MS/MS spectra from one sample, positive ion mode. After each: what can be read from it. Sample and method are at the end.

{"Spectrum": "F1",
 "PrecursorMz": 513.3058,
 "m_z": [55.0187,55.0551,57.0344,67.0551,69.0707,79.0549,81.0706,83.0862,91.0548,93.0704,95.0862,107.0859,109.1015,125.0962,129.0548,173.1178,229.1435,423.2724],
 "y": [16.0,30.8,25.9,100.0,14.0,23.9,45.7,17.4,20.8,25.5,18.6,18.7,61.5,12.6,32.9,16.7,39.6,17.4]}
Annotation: Ion C27H45O9+, likely [M+H]+ of C27H44O9; structure open. Estimated probability 0.81. Energy setting: 27.5.
Peak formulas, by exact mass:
  m/z 55.0187 C3H3O+
  m/z 55.0551 C4H7+
  m/z 57.0344 C3H5O+
  m/z 67.0551 C5H7+
  m/z 69.0707 C5H9+
  m/z 79.0549 C6H7+
  m/z 81.0706 C6H9+
  m/z 83.0862 C6H11+
  m/z 91.0548 C7H7+
  m/z 93.0704 C7H9+
  m/z 95.0862 C7H11+
  m/z 107.0859 C8H11+
  m/z 109.1015 C8H13+
  m/z 125.0962 C8H13O+
  m/z 129.0548 C6H9O3+
  m/z 173.1178 C9H17O3+
  m/z 229.1435 C12H21O4+

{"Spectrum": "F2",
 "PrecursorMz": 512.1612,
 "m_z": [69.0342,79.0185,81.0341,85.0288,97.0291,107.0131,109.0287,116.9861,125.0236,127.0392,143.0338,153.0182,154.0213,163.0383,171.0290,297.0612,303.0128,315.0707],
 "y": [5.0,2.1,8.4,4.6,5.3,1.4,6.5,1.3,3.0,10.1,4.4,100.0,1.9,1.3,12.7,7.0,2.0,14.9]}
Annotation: [M+NH4]+ of C19H26O15; a weak lead is 6-O-Galloylsucrose, O=C(OCC1OC(OC2(CO)OC(CO)C(O)C2O)C(O)C(O)C1O)c1cc(O)c(O)c(O)c1 or something close to it. Estimated probability 0.53. Energy setting: 27.5.
Candidates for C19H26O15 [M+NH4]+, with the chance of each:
  6-O-Galloylsucrose, O=C(OCC1OC(OC2(CO)OC(CO)C(O)C2O)C(O)C(O)C1O)c1cc(O)c(O)c(O)c1 (25%)
  6a(2)-O-Galloylsucrose, O=C(OCC1OC(CO)(OC2OC(CO)C(O)C(O)C2O)C(O)C1O)c1cc(O)c(O)c(O)c1 (8%)
  something else (67%)
Peak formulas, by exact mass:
  m/z 69.0342 C4H5O+
  m/z 81.0341 C5H5O+
  m/z 85.0288 C4H5O2+
  m/z 97.0291 C5H5O2+
  m/z 109.0287 C6H5O2+
  m/z 127.0392 C6H7O3+
  m/z 143.0338 C6H7O4+
  m/z 153.0182 C7H5O4+
  m/z 171.0290 C7H7O5+
  m/z 315.0707 C13H15O9+ (loss of C6H15NO6)

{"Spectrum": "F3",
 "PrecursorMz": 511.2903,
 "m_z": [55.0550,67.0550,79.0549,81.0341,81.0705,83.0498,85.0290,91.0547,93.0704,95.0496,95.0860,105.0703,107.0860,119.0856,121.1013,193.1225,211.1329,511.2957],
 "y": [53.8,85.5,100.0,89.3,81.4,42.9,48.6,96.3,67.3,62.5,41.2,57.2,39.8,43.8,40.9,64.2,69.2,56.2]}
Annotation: Low-mass fragments fit 121.1013 C9H13+, 119.0856 C9H11+, 107.0860 C8H11+, 105.0703 C8H9+, 95.0860 C7H11+, 95.0496 C6H7O+, 93.0704 C7H9+, 91.0547 C7H7+, 85.0290 C4H5O2+. Energy setting: 27.5.

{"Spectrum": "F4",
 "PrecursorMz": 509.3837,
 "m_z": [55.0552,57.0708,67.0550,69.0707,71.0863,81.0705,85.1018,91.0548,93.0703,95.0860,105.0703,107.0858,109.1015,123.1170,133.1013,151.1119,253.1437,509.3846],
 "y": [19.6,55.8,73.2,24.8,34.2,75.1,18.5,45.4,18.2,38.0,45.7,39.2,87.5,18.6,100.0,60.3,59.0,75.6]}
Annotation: Ion C30H53O6+, likely [M+H]+ of C30H52O6; structure open. Estimated probability 0.81. Energy setting: 27.5.
Peak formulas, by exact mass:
  m/z 55.0552 C4H7+
  m/z 57.0708 C4H9+
  m/z 67.0550 C5H7+
  m/z 69.0707 C5H9+
  m/z 71.0863 C5H11+
  m/z 81.0705 C6H9+
  m/z 85.1018 C6H13+
  m/z 91.0548 C7H7+
  m/z 93.0703 C7H9+
  m/z 95.0860 C7H11+
  m/z 105.0703 C8H9+
  m/z 107.0858 C8H11+
  m/z 109.1015 C8H13+
  m/z 123.1170 C9H15+
  m/z 133.1013 C10H13+
  m/z 151.1119 C10H15O+
  m/z 253.1437 C14H21O4+
  m/z 509.3846 precursor

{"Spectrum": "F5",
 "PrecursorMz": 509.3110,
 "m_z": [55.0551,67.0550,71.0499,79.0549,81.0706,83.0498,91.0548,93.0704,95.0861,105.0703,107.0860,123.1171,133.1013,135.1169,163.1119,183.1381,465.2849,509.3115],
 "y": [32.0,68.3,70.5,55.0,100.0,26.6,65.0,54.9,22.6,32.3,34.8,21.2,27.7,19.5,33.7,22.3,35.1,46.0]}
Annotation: Ion formula probably C28H45O8+. Estimated probability 0.78. Energy setting: 27.5.
Peak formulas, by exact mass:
  m/z 55.0551 C4H7+
  m/z 67.0550 C5H7+
  m/z 71.0499 C4H7O+
  m/z 79.0549 C6H7+
  m/z 81.0706 C6H9+
  m/z 83.0498 C5H7O+
  m/z 91.0548 C7H7+
  m/z 93.0704 C7H9+
  m/z 95.0861 C7H11+
  m/z 105.0703 C8H9+
  m/z 107.0860 C8H11+
  m/z 123.1171 C9H15+
  m/z 133.1013 C10H13+
  m/z 135.1169 C10H15+
  m/z 163.1119 C11H15O+
  m/z 183.1381 C11H19O2+
  m/z 465.2849 C26H41O7+ (loss of C2H4O)
  m/z 509.3115 precursor

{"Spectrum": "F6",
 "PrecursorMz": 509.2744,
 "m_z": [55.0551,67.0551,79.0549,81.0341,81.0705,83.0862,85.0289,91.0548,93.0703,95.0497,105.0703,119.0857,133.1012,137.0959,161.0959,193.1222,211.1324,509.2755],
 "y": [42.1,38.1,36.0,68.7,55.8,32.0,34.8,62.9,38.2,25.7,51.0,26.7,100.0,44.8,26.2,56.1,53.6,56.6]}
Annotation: Ion formula probably C27H41O9+. Estimated probability 0.79. Energy setting: 27.5.
Peak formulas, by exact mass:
  m/z 55.0551 C4H7+
  m/z 67.0551 C5H7+
  m/z 79.0549 C6H7+
  m/z 81.0341 C5H5O+
  m/z 81.0705 C6H9+
  m/z 83.0862 C6H11+
  m/z 85.0289 C4H5O2+
  m/z 91.0548 C7H7+
  m/z 93.0703 C7H9+
  m/z 95.0497 C6H7O+
  m/z 105.0703 C8H9+
  m/z 119.0857 C9H11+
  m/z 133.1012 C10H13+
  m/z 137.0959 C9H13O+
  m/z 161.0959 C11H13O+
  m/z 193.1222 C12H17O2+
  m/z 211.1324 C12H19O3+
  m/z 509.2755 precursor

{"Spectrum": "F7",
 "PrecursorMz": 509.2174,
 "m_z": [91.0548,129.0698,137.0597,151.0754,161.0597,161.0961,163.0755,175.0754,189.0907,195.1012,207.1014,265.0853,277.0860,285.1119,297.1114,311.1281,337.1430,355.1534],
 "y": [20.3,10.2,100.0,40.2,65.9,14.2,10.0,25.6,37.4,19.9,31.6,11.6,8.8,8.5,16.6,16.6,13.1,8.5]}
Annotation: Ion C29H33O8+, likely [M+H]+ of C29H32O8; structure open. Estimated probability 0.82. Energy setting: 27.5.
Peak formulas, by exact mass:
  m/z 91.0548 C7H7+
  m/z 129.0698 C10H9+
  m/z 137.0597 C8H9O2+
  m/z 151.0754 C9H11O2+
  m/z 161.0597 C10H9O2+
  m/z 161.0961 C11H13O+
  m/z 163.0755 C10H11O2+
  m/z 175.0754 C11H11O2+
  m/z 189.0907 C12H13O2+
  m/z 195.1012 C11H15O3+
  m/z 207.1014 C12H15O3+
  m/z 265.0853 C17H13O3+
  m/z 277.0860 C18H13O3+
  m/z 285.1119 C17H17O4+
  m/z 311.1281 C19H19O4+ (loss of C10H14O4)
  m/z 337.1430 C21H21O4+ (loss of C8H12O4)
  m/z 355.1534 C21H23O5+ (loss of C8H10O3)

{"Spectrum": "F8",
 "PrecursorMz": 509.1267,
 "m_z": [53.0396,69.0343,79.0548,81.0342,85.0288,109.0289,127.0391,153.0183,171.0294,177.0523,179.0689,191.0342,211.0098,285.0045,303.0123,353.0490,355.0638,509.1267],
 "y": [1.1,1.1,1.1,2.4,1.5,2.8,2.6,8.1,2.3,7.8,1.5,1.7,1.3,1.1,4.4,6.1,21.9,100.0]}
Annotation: Ion formula probably C21H26NaO13+. Estimated probability 0.87. Energy setting: 27.5.
Peak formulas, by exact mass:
  m/z 69.0343 C4H5O+
  m/z 79.0548 C6H7+
  m/z 81.0342 C5H5O+
  m/z 85.0288 C4H5O2+
  m/z 109.0289 C6H5O2+
  m/z 127.0391 C6H7O3+
  m/z 153.0183 C7H5O4+
  m/z 171.0294 C7H7O5+
  m/z 177.0523 C8H10NaO3+
  m/z 179.0689 C8H12NaO3+
  m/z 191.0342 C10H7O4+
  m/z 303.0123 C12H8NaO8+
  m/z 353.0490 C13H14NaO10+ (loss of C8H12O3)
  m/z 355.0638 C13H16NaO10+ (loss of C8H10O3)
  m/z 509.1267 precursor

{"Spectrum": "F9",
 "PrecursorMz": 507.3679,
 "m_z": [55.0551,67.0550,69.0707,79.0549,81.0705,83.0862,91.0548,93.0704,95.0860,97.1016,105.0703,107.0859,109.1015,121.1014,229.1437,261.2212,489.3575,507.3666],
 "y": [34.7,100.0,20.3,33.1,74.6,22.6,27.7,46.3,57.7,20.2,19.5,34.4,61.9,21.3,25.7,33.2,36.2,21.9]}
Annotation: Precursor loses H2O to 489.3575. Low-mass fragments fit 121.1014 C9H13+, 109.1015 C8H13+, 107.0859 C8H11+, 105.0703 C8H9+, 97.1016 C7H13+, 95.0860 C7H11+, 93.0704 C7H9+, 91.0548 C7H7+. Energy setting: 27.5.

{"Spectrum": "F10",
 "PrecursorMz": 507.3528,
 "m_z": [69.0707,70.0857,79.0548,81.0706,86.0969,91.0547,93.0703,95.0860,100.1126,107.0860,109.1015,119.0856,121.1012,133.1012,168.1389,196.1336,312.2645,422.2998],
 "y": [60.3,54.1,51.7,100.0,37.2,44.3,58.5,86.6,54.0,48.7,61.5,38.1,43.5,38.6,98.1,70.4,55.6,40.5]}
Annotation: Low-mass fragments fit 168.1389 C10H18NO+, 133.1012 C10H13+, 121.1012 C9H13+, 119.0856 C9H11+, 109.1015 C8H13+, 107.0860 C8H11+, 100.1126 C6H14N+, 95.0860 C7H11+, 93.0703 C7H9+, 91.0547 C7H7+, 86.0969 C5H12N+. Energy setting: 27.5.

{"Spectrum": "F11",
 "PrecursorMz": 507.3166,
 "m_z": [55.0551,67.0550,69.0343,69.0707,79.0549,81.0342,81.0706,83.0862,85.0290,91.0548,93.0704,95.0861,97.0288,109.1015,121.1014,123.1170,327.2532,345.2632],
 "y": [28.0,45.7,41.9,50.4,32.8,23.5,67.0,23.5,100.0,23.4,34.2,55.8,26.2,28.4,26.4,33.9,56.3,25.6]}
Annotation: Ion formula probably C25H47O10+. Estimated probability 0.77. Energy setting: 27.5.
Peak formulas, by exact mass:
  m/z 55.0551 C4H7+
  m/z 67.0550 C5H7+
  m/z 69.0343 C4H5O+
  m/z 69.0707 C5H9+
  m/z 79.0549 C6H7+
  m/z 81.0342 C5H5O+
  m/z 81.0706 C6H9+
  m/z 83.0862 C6H11+
  m/z 85.0290 C4H5O2+
  m/z 91.0548 C7H7+
  m/z 93.0704 C7H9+
  m/z 95.0861 C7H11+
  m/z 97.0288 C5H5O2+
  m/z 109.1015 C8H13+
  m/z 121.1014 C9H13+
  m/z 123.1170 C9H15+
  m/z 327.2532 C19H35O4+ (loss of C6H12O6)
  m/z 345.2632 C19H37O5+ (loss of C6H10O5)

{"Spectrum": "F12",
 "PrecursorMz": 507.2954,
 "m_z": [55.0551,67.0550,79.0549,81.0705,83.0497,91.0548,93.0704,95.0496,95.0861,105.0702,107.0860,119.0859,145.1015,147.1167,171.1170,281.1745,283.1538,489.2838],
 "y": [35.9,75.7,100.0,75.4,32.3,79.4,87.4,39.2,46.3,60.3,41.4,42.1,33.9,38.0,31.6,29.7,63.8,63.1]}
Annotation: Ion formula probably C28H43O8+. Estimated probability 0.81. Energy setting: 27.5.
Peak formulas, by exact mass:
  m/z 55.0551 C4H7+
  m/z 67.0550 C5H7+
  m/z 79.0549 C6H7+
  m/z 81.0705 C6H9+
  m/z 83.0497 C5H7O+
  m/z 91.0548 C7H7+
  m/z 93.0704 C7H9+
  m/z 95.0496 C6H7O+
  m/z 95.0861 C7H11+
  m/z 105.0702 C8H9+
  m/z 107.0860 C8H11+
  m/z 119.0859 C9H11+
  m/z 145.1015 C11H13+
  m/z 147.1167 C11H15+
  m/z 171.1170 C13H15+
  m/z 281.1745 C16H25O4+
  m/z 283.1538 C15H23O5+
  m/z 489.2838 C28H41O7+ (loss of H2O)

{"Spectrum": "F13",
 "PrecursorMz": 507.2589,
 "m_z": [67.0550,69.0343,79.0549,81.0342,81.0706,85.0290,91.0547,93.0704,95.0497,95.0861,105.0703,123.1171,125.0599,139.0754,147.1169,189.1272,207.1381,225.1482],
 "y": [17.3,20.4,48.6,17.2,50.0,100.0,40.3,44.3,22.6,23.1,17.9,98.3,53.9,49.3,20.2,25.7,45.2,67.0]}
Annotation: Ion formula probably C27H39O9+. Estimated probability 0.81. Energy setting: 27.5.
Peak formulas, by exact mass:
  m/z 67.0550 C5H7+
  m/z 69.0343 C4H5O+
  m/z 79.0549 C6H7+
  m/z 81.0342 C5H5O+
  m/z 81.0706 C6H9+
  m/z 85.0290 C4H5O2+
  m/z 91.0547 C7H7+
  m/z 93.0704 C7H9+
  m/z 95.0497 C6H7O+
  m/z 95.0861 C7H11+
  m/z 105.0703 C8H9+
  m/z 123.1171 C9H15+
  m/z 125.0599 C7H9O2+
  m/z 139.0754 C8H11O2+
  m/z 147.1169 C11H15+
  m/z 189.1272 C13H17O+
  m/z 207.1381 C13H19O2+
  m/z 225.1482 C13H21O3+

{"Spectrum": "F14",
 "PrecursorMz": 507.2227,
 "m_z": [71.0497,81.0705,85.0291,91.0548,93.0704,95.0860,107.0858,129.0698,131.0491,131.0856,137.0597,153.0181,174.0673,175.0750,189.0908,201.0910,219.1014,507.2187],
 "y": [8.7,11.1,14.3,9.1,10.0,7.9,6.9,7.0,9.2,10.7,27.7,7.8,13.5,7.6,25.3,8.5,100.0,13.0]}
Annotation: [M+H]+ of C26H34O10; a weak lead is Aviculin, COc1cc(C2c3cc(O)c(OC)cc3CC(CO)C2COC2OC(C)C(O)C(O)C2O)ccc1O or something close to it. Estimated probability 0.51. Energy setting: 27.5.
Candidates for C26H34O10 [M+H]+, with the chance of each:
  Aviculin, COc1cc(C2c3cc(O)c(OC)cc3CC(CO)C2COC2OC(C)C(O)C(O)C2O)ccc1O (38%)
  COc1cc(C2c3cc(O)c(OC)cc3CC(OC)C2COC2OC(C)C(O)C(O)C2O)ccc1O (5%)
  COc1cc(CC2COC(c3ccc(O)c(OC)c3)C2COC2OC(C)C(O)C(O)C2O)ccc1O (3%)
  something else (54%)
Peak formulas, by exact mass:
  m/z 71.0497 C4H7O+
  m/z 81.0705 C6H9+
  m/z 85.0291 C4H5O2+
  m/z 91.0548 C7H7+
  m/z 93.0704 C7H9+
  m/z 95.0860 C7H11+
  m/z 107.0858 C8H11+
  m/z 129.0698 C10H9+
  m/z 131.0491 C9H7O+
  m/z 131.0856 C10H11+
  m/z 137.0597 C8H9O2+
  m/z 153.0181 C7H5O4+
  m/z 174.0673 C11H10O2+•
  m/z 175.0750 C11H11O2+
  m/z 189.0908 C12H13O2+
  m/z 201.0910 C13H13O2+
  m/z 219.1014 C13H15O3+
  m/z 507.2187 precursor

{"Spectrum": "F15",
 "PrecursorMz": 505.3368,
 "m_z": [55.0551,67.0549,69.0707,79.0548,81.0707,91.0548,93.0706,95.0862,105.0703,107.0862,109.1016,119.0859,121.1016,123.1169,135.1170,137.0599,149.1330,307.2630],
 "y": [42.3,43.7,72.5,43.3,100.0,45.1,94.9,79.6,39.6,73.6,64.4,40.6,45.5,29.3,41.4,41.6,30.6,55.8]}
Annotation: Low-mass fragments fit 149.1330 C11H17+, 137.0599 C8H9O2+, 135.1170 C10H15+, 123.1169 C9H15+, 121.1016 C9H13+, 119.0859 C9H11+, 109.1016 C8H13+, 105.0703 C8H9+, 91.0548 C7H7+, 79.0548 C6H7+. Energy setting: 27.5.

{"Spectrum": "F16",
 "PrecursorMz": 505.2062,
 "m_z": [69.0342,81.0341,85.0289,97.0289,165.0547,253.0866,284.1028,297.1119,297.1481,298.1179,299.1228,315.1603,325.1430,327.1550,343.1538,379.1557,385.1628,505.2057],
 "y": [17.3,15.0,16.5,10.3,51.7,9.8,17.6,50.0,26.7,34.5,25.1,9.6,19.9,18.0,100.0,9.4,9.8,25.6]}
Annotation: Ion formula probably C26H33O10+. Estimated probability 0.82. Energy setting: 27.5.
Candidates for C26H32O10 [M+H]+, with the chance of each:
  COc1ccc(-c2cc3cc(CCCOC4OC(CO)C(O)C(O)C4O)cc(OC)c3o2)cc1OC (19%)
  Tripterycoside C, CC(C)c1cc2c(c(OC3OC(CO)C(O)C(O)C3O)c1O)C1(C)CCC3=C(COC3=O)C1CC2=O (4%)
  something else (77%)
Peak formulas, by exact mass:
  m/z 69.0342 C4H5O+
  m/z 81.0341 C5H5O+
  m/z 85.0289 C4H5O2+
  m/z 97.0289 C5H5O2+
  m/z 165.0547 C9H9O3+
  m/z 253.0866 C16H13O3+
  m/z 297.1119 C18H17O4+
  m/z 297.1481 C19H21O3+
  m/z 315.1603 C19H23O4+ (loss of C7H10O6)
  m/z 325.1430 C20H21O4+ (loss of C6H12O6)
  m/z 343.1538 C20H23O5+ (loss of C6H10O5)
  m/z 505.2057 precursor

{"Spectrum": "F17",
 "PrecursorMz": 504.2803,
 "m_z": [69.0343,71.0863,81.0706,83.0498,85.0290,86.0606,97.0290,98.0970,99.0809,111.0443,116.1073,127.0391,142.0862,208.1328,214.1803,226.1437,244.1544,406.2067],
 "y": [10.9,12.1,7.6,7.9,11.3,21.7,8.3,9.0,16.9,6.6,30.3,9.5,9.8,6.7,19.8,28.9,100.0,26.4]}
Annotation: Ion formula probably C24H42NO10+. Estimated probability 0.81. Energy setting: 27.5.
Peak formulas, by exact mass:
  m/z 69.0343 C4H5O+
  m/z 71.0863 C5H11+
  m/z 81.0706 C6H9+
  m/z 83.0498 C5H7O+
  m/z 85.0290 C4H5O2+
  m/z 86.0606 C4H8NO+
  m/z 97.0290 C5H5O2+
  m/z 98.0970 C6H12N+
  m/z 99.0809 C6H11O+
  m/z 111.0443 C6H7O2+
  m/z 116.1073 C6H14NO+
  m/z 127.0391 C6H7O3+
  m/z 142.0862 C7H12NO2+
  m/z 208.1328 C12H18NO2+
  m/z 214.1803 C12H24NO2+
  m/z 226.1437 C12H20NO3+
  m/z 244.1544 C12H22NO4+
  m/z 406.2067 C18H32NO9+ (loss of C6H10O)

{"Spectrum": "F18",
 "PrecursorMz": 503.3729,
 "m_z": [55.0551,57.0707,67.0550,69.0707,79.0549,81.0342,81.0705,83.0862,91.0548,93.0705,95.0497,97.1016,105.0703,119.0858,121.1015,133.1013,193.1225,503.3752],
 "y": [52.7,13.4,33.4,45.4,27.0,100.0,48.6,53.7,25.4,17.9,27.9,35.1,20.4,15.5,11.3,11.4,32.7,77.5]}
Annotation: Ion formula probably C31H51O5+. Estimated probability 0.77. Energy setting: 27.5.
Peak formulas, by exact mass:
  m/z 55.0551 C4H7+
  m/z 57.0707 C4H9+
  m/z 67.0550 C5H7+
  m/z 69.0707 C5H9+
  m/z 79.0549 C6H7+
  m/z 81.0342 C5H5O+
  m/z 81.0705 C6H9+
  m/z 83.0862 C6H11+
  m/z 91.0548 C7H7+
  m/z 93.0705 C7H9+
  m/z 95.0497 C6H7O+
  m/z 97.1016 C7H13+
  m/z 105.0703 C8H9+
  m/z 119.0858 C9H11+
  m/z 121.1015 C9H13+
  m/z 133.1013 C10H13+
  m/z 193.1225 C12H17O2+
  m/z 503.3752 precursor

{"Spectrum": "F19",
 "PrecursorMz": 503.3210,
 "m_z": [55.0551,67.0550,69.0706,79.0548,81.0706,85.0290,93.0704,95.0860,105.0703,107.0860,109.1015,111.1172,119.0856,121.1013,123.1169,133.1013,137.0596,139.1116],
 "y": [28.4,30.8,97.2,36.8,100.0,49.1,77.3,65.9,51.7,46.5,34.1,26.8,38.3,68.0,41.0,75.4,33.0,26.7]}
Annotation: Low-mass fragments fit 139.1116 C9H15O+, 133.1013 C10H13+, 123.1169 C9H15+, 121.1013 C9H13+, 119.0856 C9H11+, 111.1172 C8H15+, 109.1015 C8H13+, 107.0860 C8H11+, 105.0703 C8H9+, 95.0860 C7H11+, 93.0704 C7H9+, 85.0290 C4H5O2+, 79.0548 C6H7+. Energy setting: 27.5.

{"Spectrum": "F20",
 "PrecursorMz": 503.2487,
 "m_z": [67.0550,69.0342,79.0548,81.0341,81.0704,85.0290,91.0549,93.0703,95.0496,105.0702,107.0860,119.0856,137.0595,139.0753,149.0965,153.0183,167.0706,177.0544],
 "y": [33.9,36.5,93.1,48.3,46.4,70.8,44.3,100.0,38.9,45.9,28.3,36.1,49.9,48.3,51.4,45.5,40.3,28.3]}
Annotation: Low-mass fragments fit 167.0706 C9H11O3+, 149.0965 C10H13O+, 119.0856 C9H11+, 107.0860 C8H11+, 105.0702 C8H9+, 95.0496 C6H7O+, 93.0703 C7H9+, 81.0704 C6H9+. Energy setting: 27.5.

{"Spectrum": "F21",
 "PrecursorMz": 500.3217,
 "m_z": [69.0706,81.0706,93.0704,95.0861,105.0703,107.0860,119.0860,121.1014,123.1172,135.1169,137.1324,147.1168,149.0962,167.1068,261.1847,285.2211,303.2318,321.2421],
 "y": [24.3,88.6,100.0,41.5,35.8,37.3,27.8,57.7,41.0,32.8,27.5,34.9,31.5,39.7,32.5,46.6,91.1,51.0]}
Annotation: Ion formula probably C26H46NO8+. Class: Prenol lipids. Estimated probability 0.88. Energy setting: 27.5.
Peak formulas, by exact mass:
  m/z 69.0706 C5H9+
  m/z 81.0706 C6H9+
  m/z 93.0704 C7H9+
  m/z 95.0861 C7H11+
  m/z 105.0703 C8H9+
  m/z 107.0860 C8H11+
  m/z 119.0860 C9H11+
  m/z 121.1014 C9H13+
  m/z 123.1172 C9H15+
  m/z 135.1169 C10H15+
  m/z 137.1324 C10H17+
  m/z 147.1168 C11H15+
  m/z 149.0962 C10H13O+
  m/z 167.1068 C10H15O2+
  m/z 261.1847 C17H25O2+
  m/z 303.2318 C20H31O2+ (loss of C6H15NO6)
  m/z 321.2421 C20H33O3+ (loss of C6H13NO5)

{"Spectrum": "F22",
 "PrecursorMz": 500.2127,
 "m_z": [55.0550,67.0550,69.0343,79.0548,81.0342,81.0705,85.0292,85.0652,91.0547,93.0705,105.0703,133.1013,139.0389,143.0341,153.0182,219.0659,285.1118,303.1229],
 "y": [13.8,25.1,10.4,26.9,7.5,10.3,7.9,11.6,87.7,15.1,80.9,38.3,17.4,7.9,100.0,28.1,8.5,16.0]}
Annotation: Ion formula probably C23H34NO11+. Estimated probability 0.75. Energy setting: 27.5.
Peak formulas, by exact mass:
  m/z 55.0550 C4H7+
  m/z 67.0550 C5H7+
  m/z 69.0343 C4H5O+
  m/z 79.0548 C6H7+
  m/z 81.0342 C5H5O+
  m/z 81.0705 C6H9+
  m/z 85.0292 C4H5O2+
  m/z 85.0652 C5H9O+
  m/z 91.0547 C7H7+
  m/z 93.0705 C7H9+
  m/z 105.0703 C8H9+
  m/z 133.1013 C10H13+
  m/z 139.0389 C7H7O3+
  m/z 143.0341 C6H7O4+
  m/z 153.0182 C7H5O4+
  m/z 219.0659 C12H11O4+
  m/z 303.1229 C17H19O5+ (loss of C6H15NO6)

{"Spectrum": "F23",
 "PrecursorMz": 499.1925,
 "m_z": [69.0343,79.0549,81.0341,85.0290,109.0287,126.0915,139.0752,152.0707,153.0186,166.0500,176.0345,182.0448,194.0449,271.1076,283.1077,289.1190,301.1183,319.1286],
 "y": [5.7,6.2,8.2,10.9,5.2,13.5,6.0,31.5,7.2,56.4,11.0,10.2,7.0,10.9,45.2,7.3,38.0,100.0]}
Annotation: Ion C22H31N2O11+, likely [M+H]+ of C22H30N2O11; structure open. Estimated probability 0.82. Energy setting: 27.5.
Peak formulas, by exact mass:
  m/z 69.0343 C4H5O+
  m/z 79.0549 C6H7+
  m/z 81.0341 C5H5O+
  m/z 85.0290 C4H5O2+
  m/z 109.0287 C6H5O2+
  m/z 126.0915 C7H12NO+
  m/z 139.0752 C8H11O2+
  m/z 152.0707 C8H10NO2+
  m/z 153.0186 C7H5O4+
  m/z 166.0500 C8H8NO3+
  m/z 176.0345 C9H6NO3+
  m/z 182.0448 C8H8NO4+
  m/z 194.0449 C9H8NO4+
  m/z 271.1076 C15H15N2O3+
  m/z 289.1190 C15H17N2O4+
  m/z 301.1183 C16H17N2O4+ (loss of C6H14O7)
  m/z 319.1286 C16H19N2O5+ (loss of C6H12O6)

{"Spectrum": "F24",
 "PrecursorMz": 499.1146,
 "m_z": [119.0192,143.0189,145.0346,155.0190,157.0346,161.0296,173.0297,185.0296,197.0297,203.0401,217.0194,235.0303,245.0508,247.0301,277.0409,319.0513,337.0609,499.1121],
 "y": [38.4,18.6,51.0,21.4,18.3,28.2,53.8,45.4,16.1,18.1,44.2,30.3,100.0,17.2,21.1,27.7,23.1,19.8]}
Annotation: Candidate ion formulas, none certain: C22H24N2NaO8S+ (score 0.24, explains 94%). Precursor loses C6H12O6 to 319.0513. Energy setting: 27.5.

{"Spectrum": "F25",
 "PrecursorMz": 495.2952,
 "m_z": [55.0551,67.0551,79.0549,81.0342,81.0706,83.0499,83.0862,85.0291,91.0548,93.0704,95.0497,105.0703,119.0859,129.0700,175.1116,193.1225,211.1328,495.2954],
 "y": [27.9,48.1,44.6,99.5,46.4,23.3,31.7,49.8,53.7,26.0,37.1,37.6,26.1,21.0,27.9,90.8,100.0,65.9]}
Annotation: Ion formula probably C27H43O8+. Estimated probability 0.83. Energy setting: 27.5.
Peak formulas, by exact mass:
  m/z 55.0551 C4H7+
  m/z 67.0551 C5H7+
  m/z 79.0549 C6H7+
  m/z 81.0342 C5H5O+
  m/z 81.0706 C6H9+
  m/z 83.0499 C5H7O+
  m/z 83.0862 C6H11+
  m/z 85.0291 C4H5O2+
  m/z 91.0548 C7H7+
  m/z 93.0704 C7H9+
  m/z 95.0497 C6H7O+
  m/z 105.0703 C8H9+
  m/z 119.0859 C9H11+
  m/z 129.0700 C10H9+
  m/z 175.1116 C12H15O+
  m/z 193.1225 C12H17O2+
  m/z 211.1328 C12H19O3+
  m/z 495.2954 precursor

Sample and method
Organism listed for the study: Triadica sebifera
Mass spectrometer: Q Exactive
Project: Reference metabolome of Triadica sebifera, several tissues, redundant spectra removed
